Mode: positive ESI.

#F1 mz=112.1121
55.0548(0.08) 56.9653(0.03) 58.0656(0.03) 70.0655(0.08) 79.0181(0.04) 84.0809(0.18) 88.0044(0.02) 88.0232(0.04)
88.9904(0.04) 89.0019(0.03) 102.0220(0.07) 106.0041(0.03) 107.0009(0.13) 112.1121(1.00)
Ion formula C7H14N+; adduct and structure open. May be an in-source fragment. RT 13 s.

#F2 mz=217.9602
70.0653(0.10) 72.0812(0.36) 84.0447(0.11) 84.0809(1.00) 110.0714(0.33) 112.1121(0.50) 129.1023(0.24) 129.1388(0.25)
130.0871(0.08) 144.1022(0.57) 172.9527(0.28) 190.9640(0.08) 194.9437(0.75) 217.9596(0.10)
Reads as inorganic or metal-containing ion. This scan alone may not settle the call. RT 12 s.

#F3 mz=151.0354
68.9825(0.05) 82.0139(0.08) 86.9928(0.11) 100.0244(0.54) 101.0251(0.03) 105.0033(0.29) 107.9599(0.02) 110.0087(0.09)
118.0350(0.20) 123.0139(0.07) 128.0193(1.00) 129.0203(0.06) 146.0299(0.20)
Likely magnesium adduct ion: MgC5H7N2O2+. RT 13 s.
